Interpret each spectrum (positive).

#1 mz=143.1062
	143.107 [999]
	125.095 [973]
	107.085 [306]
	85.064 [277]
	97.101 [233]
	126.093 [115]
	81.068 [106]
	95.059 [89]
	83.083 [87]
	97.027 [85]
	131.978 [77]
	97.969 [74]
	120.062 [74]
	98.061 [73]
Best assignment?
Ion C8H15O2+, likely [M+H]+ of C8H14O2; structure open. A better scan would help confirm this. Elutes at 159 s.
Assigned peaks: 143.107 precursor; 125.095 C8H13O+; 107.085 C8H11+; 97.101 C7H13+; 85.064 C5H9O+

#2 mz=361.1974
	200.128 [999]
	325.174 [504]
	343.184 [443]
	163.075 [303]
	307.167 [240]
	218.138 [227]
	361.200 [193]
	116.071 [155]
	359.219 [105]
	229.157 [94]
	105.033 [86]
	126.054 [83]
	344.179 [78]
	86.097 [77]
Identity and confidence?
Ion C16H29N2O7+, likely [M+H]+ of C16H28N2O7; structure open. Elutes at 160 s.
Assigned peaks: 361.200 precursor; 343.184 C16H27N2O6+; 325.174 C16H25N2O5+; 218.138 C10H20NO4+; 200.128 C10H18NO3+; 163.075 C10H11O2+; 126.054 C6H8NO2+; 105.033 C7H5O+; 86.097 C5H12N+

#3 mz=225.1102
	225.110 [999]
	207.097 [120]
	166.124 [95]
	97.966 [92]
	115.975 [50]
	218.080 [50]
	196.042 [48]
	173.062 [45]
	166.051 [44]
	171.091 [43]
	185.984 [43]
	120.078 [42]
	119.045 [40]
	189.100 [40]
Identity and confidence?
Best ion formula, uncertain: C10H18NaO4+. Elutes at 161 s.

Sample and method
Species: Homo sapiens
MS platform: maXis
Treatment: antibiotic use within <1 month
Clinical group: vaginal birth
Material: stool
Extract: 90% EtOH
Project: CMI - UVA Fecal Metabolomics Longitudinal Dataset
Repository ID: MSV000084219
